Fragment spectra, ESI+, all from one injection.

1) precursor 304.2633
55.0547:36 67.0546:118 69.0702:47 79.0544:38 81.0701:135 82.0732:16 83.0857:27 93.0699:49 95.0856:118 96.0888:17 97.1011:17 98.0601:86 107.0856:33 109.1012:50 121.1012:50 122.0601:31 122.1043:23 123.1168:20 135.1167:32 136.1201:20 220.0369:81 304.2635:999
Best ion formula, uncertain: C20H34NO+. Retention 321 s.
Structure candidates for C20H33NO [M+H]+, most likely first: CCC=CCC=CCC=CCCCCCCCC1=NCCO1 (in silico) (0.12); not listed (0.88)
Peak formulas, by exact mass: 304.2635 precursor; 123.1168 C9H15+; 122.0601 C7H8NO+; 109.1012 C8H13+; 107.0856 C8H11+; 98.0601 C5H8NO+; 97.1011 C7H13+; 95.0856 C7H11+; 93.0699 C7H9+; 83.0857 C6H11+; 81.0701 C6H9+; 79.0544 C6H7+; 69.0702 C5H9+; 67.0546 C5H7+; 55.0547 C4H7+

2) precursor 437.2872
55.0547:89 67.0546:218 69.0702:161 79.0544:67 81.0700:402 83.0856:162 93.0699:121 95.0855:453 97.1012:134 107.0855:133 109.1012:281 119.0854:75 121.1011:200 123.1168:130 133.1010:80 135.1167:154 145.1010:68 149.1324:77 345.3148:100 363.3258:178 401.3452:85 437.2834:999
Small ions: 149.1324 C11H17+, 145.1010 C11H13+, 133.1010 C10H13+, 123.1168 C9H15+, 119.0854 C9H11+, 109.1012 C8H13+, 107.0855 C8H11+, 97.1012 C7H13+, 95.0855 C7H11+, 93.0699 C7H9+, 83.0856 C6H11+, 81.0700 C6H9+, 79.0544 C6H7+, 69.0702 C5H9+, 67.0546 C5H7+. Formula candidates: C29H41OS+ (score 0.21, explains 87%). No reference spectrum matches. Retention 348 s.

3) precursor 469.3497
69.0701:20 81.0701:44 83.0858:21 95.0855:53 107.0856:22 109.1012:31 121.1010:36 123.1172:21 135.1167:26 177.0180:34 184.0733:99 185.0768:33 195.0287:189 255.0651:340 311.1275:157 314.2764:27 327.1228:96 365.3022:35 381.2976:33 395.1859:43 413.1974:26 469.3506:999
Small ions: 123.1172 C9H15+, 109.1012 C8H13+, 107.0856 C8H11+, 95.0855 C7H11+, 83.0858 C6H11+, 81.0701 C6H9+, 69.0701 C5H9+. No confident formula. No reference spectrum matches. Retention 373 s.

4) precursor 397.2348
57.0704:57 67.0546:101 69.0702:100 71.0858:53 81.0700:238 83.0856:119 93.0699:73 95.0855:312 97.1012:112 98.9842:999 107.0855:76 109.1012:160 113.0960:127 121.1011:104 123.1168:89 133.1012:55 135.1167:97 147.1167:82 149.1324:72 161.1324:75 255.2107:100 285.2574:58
Best ion formula, uncertain: C23H34NaO4+. This ion alone may not settle the call. Retention 299 s.
Peak formulas, by exact mass: 285.2574 C21H33+; 255.2107 C19H27+; 161.1324 C12H17+; 149.1324 C11H17+; 147.1167 C11H15+; 133.1012 C10H13+; 123.1168 C9H15+; 113.0960 C7H13O+; 109.1012 C8H13+; 107.0855 C8H11+; 97.1012 C7H13+; 95.0855 C7H11+; 93.0699 C7H9+; 83.0856 C6H11+; 81.0700 C6H9+; 71.0858 C5H11+; 69.0702 C5H9+; 67.0546 C5H7+; 57.0704 C4H9+

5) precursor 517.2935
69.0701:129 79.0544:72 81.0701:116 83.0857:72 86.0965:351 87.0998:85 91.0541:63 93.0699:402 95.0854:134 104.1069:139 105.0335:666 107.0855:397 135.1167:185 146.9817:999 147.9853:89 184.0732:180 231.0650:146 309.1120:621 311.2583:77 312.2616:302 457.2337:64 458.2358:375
Small ions: 107.0855 C8H11+, 104.1069 C5H14NO+, 95.0854 C7H11+, 93.0699 C7H9+, 91.0541 C7H7+, 86.0965 C5H12N+, 83.0857 C6H11+, 81.0701 C6H9+, 79.0544 C6H7+, 69.0701 C5H9+. No confident formula. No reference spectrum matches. Retention 344 s.

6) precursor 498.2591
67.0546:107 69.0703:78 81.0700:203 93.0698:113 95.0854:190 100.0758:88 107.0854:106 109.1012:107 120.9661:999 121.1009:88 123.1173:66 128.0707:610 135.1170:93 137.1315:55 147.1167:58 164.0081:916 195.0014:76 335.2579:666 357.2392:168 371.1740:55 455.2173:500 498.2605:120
The ion is C23H42NNaO7P+. Retention 339 s.
Peak formulas, by exact mass: 498.2605 precursor; 455.2173 C21H37NaO7P+ loss of C2H5N; 357.2392 C21H34NaO3+; 335.2579 C21H35O3+; 164.0081 C2H8NNaO4P+; 147.1167 C11H15+; 137.1315 C10H17+; 128.0707 C6H10NO2+; 123.1173 C9H15+; 109.1012 C8H13+; 107.0854 C8H11+; 100.0758 C5H10NO+; 95.0854 C7H11+; 93.0698 C7H9+; 81.0700 C6H9+; 69.0703 C5H9+; 67.0546 C5H7+

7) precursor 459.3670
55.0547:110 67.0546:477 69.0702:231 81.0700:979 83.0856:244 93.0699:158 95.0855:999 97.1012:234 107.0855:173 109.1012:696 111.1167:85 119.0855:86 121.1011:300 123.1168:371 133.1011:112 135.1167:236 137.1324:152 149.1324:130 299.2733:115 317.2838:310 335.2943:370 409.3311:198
Best ion formula, uncertain: C26H51O6+. This ion alone may not settle the call. Retention 361 s.
Peak formulas, by exact mass: 409.3311 C25H45O4+ loss of CH6O2; 149.1324 C11H17+; 137.1324 C10H17+; 133.1011 C10H13+; 123.1168 C9H15+; 119.0855 C9H11+; 111.1167 C8H15+; 109.1012 C8H13+; 107.0855 C8H11+; 97.1012 C7H13+; 95.0855 C7H11+; 93.0699 C7H9+; 83.0856 C6H11+; 81.0700 C6H9+; 69.0702 C5H9+; 67.0546 C5H7+; 55.0547 C4H7+

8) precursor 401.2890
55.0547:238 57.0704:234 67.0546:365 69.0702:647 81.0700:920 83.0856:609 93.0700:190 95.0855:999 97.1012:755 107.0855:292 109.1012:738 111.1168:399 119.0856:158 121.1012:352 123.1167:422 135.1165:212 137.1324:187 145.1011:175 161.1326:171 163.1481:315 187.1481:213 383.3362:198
Formula candidates: C22H41O6+ (score 0.60, explains 96%). If right, neutral C22H40O6, [M+H]+. If C22H41O6+: main product ions: 187.1481 C14H19+, 163.1481 C12H19+, 161.1326 C12H17+, 145.1011 C11H13+, 137.1324 C10H17+, 123.1167 C9H15+, 119.0856 C9H11+, 111.1168 C8H15+, 109.1012 C8H13+, 107.0855 C8H11+, 97.1012 C7H13+, 95.0855 C7H11+, 93.0700 C7H9+, 83.0856 C6H11+, 81.0700 C6H9+, 69.0702 C5H9+, 67.0546 C5H7+, 57.0704 C4H9+, 55.0547 C4H7+. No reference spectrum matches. Retention 355 s.

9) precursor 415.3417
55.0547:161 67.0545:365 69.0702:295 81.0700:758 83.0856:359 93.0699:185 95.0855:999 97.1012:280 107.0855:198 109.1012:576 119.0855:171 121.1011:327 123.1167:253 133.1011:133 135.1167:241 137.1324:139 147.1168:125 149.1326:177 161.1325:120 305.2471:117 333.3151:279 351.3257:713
A weak lead: MG 21:1;O, C24H46O5, [M+H]+. Retention 328 s.
Peak formulas, by exact mass: 351.3257 C23H43O2+ loss of CH2O2 + H2O; 333.3151 C23H41O+ loss of CH6O4; 161.1325 C12H17+; 149.1326 C11H17+; 147.1168 C11H15+; 137.1324 C10H17+; 133.1011 C10H13+; 123.1167 C9H15+; 119.0855 C9H11+; 109.1012 C8H13+; 107.0855 C8H11+; 97.1012 C7H13+; 95.0855 C7H11+; 93.0699 C7H9+; 83.0856 C6H11+; 81.0700 C6H9+; 69.0702 C5H9+; 67.0545 C5H7+; 55.0547 C4H7+

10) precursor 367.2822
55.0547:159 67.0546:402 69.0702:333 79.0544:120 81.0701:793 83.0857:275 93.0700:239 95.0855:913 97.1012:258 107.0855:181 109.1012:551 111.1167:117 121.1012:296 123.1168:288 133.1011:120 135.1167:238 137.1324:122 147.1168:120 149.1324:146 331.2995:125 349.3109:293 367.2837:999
Small ions: 149.1324 C11H17+, 147.1168 C11H15+, 137.1324 C10H17+, 133.1011 C10H13+, 123.1168 C9H15+, 111.1167 C8H15+, 109.1012 C8H13+, 107.0855 C8H11+, 97.1012 C7H13+, 95.0855 C7H11+, 93.0700 C7H9+, 83.0857 C6H11+, 81.0701 C6H9+, 79.0544 C6H7+, 69.0702 C5H9+, 67.0546 C5H7+, 55.0547 C4H7+. Formula candidates: C20H40NaO4+ (score 0.13, explains 91%). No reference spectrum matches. Retention 350 s.

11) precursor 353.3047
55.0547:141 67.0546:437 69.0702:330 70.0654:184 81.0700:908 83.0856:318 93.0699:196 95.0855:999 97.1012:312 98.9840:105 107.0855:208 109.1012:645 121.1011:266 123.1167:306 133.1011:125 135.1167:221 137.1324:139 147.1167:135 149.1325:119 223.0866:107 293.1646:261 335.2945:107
Mass differences fit H2O to 335.2945. Small ions: 149.1325 C11H17+, 147.1167 C11H15+, 137.1324 C10H17+, 133.1011 C10H13+, 123.1167 C9H15+, 109.1012 C8H13+, 107.0855 C8H11+, 97.1012 C7H13+, 95.0855 C7H11+, 93.0699 C7H9+, 83.0856 C6H11+, 81.0700 C6H9+, 70.0654 C4H8N+, 69.0702 C5H9+, 67.0546 C5H7+. Commonly read as 70.0654 (proline immonium), though other structures fit. No confident formula. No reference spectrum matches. Retention 302 s.

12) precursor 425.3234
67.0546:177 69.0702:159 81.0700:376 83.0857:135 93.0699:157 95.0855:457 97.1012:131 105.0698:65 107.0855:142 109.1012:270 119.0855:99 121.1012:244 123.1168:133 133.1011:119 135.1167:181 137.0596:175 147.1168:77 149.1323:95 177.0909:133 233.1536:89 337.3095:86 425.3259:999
Small ions: 149.1323 C11H17+, 147.1168 C11H15+, 133.1011 C10H13+, 123.1168 C9H15+, 119.0855 C9H11+, 109.1012 C8H13+, 107.0855 C8H11+, 105.0698 C8H9+, 97.1012 C7H13+, 95.0855 C7H11+, 93.0699 C7H9+, 83.0857 C6H11+, 81.0700 C6H9+, 69.0702 C5H9+, 67.0546 C5H7+. No confident formula. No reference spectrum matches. Retention 349 s.

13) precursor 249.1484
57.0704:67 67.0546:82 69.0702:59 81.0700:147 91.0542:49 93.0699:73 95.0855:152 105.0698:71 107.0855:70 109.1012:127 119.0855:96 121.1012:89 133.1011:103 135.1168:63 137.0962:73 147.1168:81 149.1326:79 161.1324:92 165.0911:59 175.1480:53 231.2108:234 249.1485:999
The ion is C15H21O3+. Retention 368 s.
Peak formulas, by exact mass: 249.1485 precursor; 175.1480 C13H19+ loss of C2H2O3; 165.0911 C10H13O2+ loss of C5H8O; 161.1324 C12H17+ loss of C3H4O3; 149.1326 C11H17+; 147.1168 C11H15+; 137.0962 C9H13O+; 133.1011 C10H13+; 119.0855 C9H11+; 109.1012 C8H13+; 107.0855 C8H11+; 105.0698 C8H9+; 95.0855 C7H11+; 93.0699 C7H9+; 91.0542 C7H7+; 81.0700 C6H9+; 69.0702 C5H9+; 67.0546 C5H7+; 57.0704 C4H9+

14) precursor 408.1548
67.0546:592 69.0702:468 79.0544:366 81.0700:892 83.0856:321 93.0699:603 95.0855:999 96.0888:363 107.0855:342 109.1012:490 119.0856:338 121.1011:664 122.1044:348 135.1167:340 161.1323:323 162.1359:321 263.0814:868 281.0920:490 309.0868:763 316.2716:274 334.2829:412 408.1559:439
Formula candidates: C22H22N3O5+ (score 0.53, explains 87%). If right, neutral C22H21N3O5, [M+H]+. If C22H22N3O5+: fragments: 309.0868 C17H13N2O4+, 281.0920 C16H13N2O3+, 263.0814 C16H11N2O2+, 161.1323 C12H17+, 119.0856 C9H11+, 109.1012 C8H13+, 107.0855 C8H11+, 95.0855 C7H11+, 93.0699 C7H9+, 83.0856 C6H11+, 81.0700 C6H9+, 79.0544 C6H7+, 69.0702 C5H9+, 67.0546 C5H7+. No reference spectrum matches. Retention 297 s.

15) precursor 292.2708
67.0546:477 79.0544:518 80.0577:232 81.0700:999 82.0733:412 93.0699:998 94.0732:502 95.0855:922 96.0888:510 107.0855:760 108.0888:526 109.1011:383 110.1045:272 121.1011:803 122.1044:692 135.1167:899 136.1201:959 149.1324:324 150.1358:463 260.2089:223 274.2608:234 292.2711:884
Mass differences fit H2O to 274.2608. Small ions: 81.0700 C6H9+, 79.0544 C6H7+, 67.0546 C5H7+. No confident formula. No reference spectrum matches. Retention 336 s.

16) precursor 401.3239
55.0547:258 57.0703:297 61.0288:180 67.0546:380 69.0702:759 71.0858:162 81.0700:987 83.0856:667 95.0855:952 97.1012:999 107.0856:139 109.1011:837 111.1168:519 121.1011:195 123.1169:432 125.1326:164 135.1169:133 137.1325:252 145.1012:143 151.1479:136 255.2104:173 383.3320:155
Formula candidates: C27H45S+ (score 0.81, explains 93%). If C27H45S+: fragments: 255.2104 C19H27+, 151.1479 C11H19+, 145.1012 C11H13+, 137.1325 C10H17+, 125.1326 C9H17+, 123.1169 C9H15+, 111.1168 C8H15+, 109.1011 C8H13+, 107.0856 C8H11+, 97.1012 C7H13+, 95.0855 C7H11+, 83.0856 C6H11+, 81.0700 C6H9+, 71.0858 C5H11+, 69.0702 C5H9+, 67.0546 C5H7+, 57.0703 C4H9+, 55.0547 C4H7+. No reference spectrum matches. Retention 357 s.

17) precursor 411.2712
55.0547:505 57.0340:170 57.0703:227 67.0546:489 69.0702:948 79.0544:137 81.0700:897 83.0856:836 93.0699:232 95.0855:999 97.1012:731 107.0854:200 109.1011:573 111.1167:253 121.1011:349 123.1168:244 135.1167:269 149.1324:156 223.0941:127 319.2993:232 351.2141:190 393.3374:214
Best ion formula, uncertain: C21H40NaO6+. This ion alone may not settle the call. Retention 372 s.
Peak formulas, by exact mass: 351.2141 C18H32NaO5+ loss of C3H8O; 223.0941 C10H16NaO4+; 149.1324 C11H17+; 123.1168 C9H15+; 111.1167 C8H15+; 109.1011 C8H13+; 107.0854 C8H11+; 97.1012 C7H13+; 95.0855 C7H11+; 93.0699 C7H9+; 83.0856 C6H11+; 81.0700 C6H9+; 79.0544 C6H7+; 69.0702 C5H9+; 67.0546 C5H7+; 57.0703 C4H9+; 57.0340 C3H5O+; 55.0547 C4H7+

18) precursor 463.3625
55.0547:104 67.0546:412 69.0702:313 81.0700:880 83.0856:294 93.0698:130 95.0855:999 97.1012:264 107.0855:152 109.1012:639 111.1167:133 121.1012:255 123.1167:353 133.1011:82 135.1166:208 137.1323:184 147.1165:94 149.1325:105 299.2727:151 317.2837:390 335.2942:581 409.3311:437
A weak lead: MG 22:0;O3, C25H50O7, [M+H]+. Retention 318 s.
Peak formulas, by exact mass: 409.3311 C25H45O4+ loss of 3 H2O; 335.2942 C22H39O2+; 317.2837 C22H37O+; 299.2727 C22H35+; 149.1325 C11H17+; 147.1165 C11H15+; 137.1323 C10H17+; 133.1011 C10H13+; 123.1167 C9H15+; 111.1167 C8H15+; 109.1012 C8H13+; 107.0855 C8H11+; 97.1012 C7H13+; 95.0855 C7H11+; 93.0698 C7H9+; 83.0856 C6H11+; 81.0700 C6H9+; 69.0702 C5H9+; 67.0546 C5H7+; 55.0547 C4H7+

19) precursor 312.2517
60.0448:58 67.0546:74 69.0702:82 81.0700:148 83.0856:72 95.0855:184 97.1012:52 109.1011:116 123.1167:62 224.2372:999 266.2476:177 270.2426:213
Ion C18H34NO3+, likely [M+H]+ of C18H33NO3; structure open. Retention 312 s.
Structure candidates for C18H33NO3 [M+H]+, most likely first: CCCCCCC=CCCCCCCC(NC(C)=O)C(=O)O (in silico) (0.16); not listed (0.84)
Peak formulas, by exact mass: 270.2426 C16H32NO2+ loss of C2H2O; 266.2476 C17H32NO+ loss of CH2O2; 224.2372 C15H30N+ loss of C3H4O3; 123.1167 C9H15+; 109.1011 C8H13+; 97.1012 C7H13+; 95.0855 C7H11+; 83.0856 C6H11+; 81.0700 C6H9+; 69.0702 C5H9+; 67.0546 C5H7+; 60.0448 C2H6NO+

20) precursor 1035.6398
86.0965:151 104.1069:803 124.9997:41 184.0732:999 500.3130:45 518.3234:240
Likely the lipid LPC 18:3 (C26H48NO7P, [2M+H]+). This ion alone may not settle the call. Retention 346 s.
Peak formulas, by exact mass: 518.3234 C26H49NO7P+; 500.3130 C26H47NO6P+; 184.0732 C5H15NO4P+; 124.9997 C2H6O4P+; 104.1069 C5H14NO+; 86.0965 C5H12N+

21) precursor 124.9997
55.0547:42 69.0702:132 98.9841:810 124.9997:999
Likely inorganic or metal-containing ion. Retention 340 s.

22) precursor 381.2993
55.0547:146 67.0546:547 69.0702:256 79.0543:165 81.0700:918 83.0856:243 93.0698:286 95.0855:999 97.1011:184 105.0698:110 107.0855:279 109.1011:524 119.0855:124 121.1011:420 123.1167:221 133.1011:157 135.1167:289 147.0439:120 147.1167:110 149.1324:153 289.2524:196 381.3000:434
Ion C23H41O4+, likely [M+H]+ of C23H40O4; structure open. Retention 317 s.
Peak formulas, by exact mass: 381.3000 precursor; 289.2524 C20H33O+ loss of C3H8O3; 149.1324 C11H17+; 147.1167 C11H15+; 147.0439 C9H7O2+; 133.1011 C10H13+; 123.1167 C9H15+; 119.0855 C9H11+; 109.1011 C8H13+; 107.0855 C8H11+; 105.0698 C8H9+; 97.1011 C7H13+; 95.0855 C7H11+; 93.0698 C7H9+; 83.0856 C6H11+; 81.0700 C6H9+; 79.0543 C6H7+; 69.0702 C5H9+; 67.0546 C5H7+; 55.0547 C4H7+

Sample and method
Source given for the study: environmental samples
Mass spectrometer: Q Exactive
Preparation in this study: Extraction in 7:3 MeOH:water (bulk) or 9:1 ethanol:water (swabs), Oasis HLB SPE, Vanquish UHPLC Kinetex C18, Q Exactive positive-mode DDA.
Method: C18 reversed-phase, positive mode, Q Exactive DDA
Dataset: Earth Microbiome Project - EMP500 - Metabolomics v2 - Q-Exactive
